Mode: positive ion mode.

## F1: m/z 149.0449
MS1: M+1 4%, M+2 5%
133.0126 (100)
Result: Ion formula probably C5H9O5+. Confidence 0.56. It comes off at 21.5 min. CE 35.
Peak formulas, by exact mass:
  m/z 133.0126 C4H5O5+ loss of CH4

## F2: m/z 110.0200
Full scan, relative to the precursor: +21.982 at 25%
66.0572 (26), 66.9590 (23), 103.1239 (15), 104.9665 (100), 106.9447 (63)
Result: Likely inorganic or metal-containing ion. Confidence 0.65. It comes off at 29.2 min. CE 35.

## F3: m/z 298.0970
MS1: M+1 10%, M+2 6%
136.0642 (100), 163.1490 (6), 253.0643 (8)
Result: [M+H]+ of C11H15N5O3S; a weak lead is 5'-methylthioadenosine, CSCC1OC(n2cnc3c(N)ncnc32)C(O)C1O or something close to it. Confidence 0.52. It comes off at 16.9 min. CE 35.
Chance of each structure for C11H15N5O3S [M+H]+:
  5'-methylthioadenosine, CSCC1OC(n2cnc3c(N)ncnc32)C(O)C1O 0.49
  other 0.51

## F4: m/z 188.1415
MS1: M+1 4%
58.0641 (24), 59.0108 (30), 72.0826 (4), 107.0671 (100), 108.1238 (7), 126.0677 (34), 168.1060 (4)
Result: Likely multiply charged ion. Another ion of the same compound would help confirm this. Confidence 0.90. It comes off at 14.2 min. CE 35.

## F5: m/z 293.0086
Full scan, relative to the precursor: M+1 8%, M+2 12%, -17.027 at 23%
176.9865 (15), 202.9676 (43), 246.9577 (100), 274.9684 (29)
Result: Likely inorganic or metal-containing ion. Confidence 0.65. It comes off at 8.3 min. CE 35.

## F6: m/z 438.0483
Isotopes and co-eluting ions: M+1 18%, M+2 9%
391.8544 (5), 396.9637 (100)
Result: Likely inorganic or metal-containing ion. Confidence 0.65. It comes off at 21.9 min. CE 35.

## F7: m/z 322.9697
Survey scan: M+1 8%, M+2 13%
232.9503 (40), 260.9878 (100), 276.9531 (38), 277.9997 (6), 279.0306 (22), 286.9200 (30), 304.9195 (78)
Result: Likely inorganic or metal-containing ion. Confidence 0.65. It comes off at 8.3 min. CE 35.

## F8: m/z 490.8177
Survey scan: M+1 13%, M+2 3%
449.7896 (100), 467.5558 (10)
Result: Likely inorganic or metal-containing ion. Confidence 0.65. It comes off at 56.8 min. CE 35.

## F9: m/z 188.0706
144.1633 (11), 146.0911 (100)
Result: Ion formula C11H10NO2+; adduct and structure open. Another ion of the same compound would help confirm this. Much of the strong signal is not assigned to this ion. The spectrum may be mixed. It comes off at 17.6 min. CE 35.

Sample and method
Listed for the study as a whole: Physcomitrium patens, blank sample
Acquired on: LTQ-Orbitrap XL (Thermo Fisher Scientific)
Sample: strain: Gransden; treatment: 18O treatment; organism: Physcomitrium patens; tissue: gametophore
Title: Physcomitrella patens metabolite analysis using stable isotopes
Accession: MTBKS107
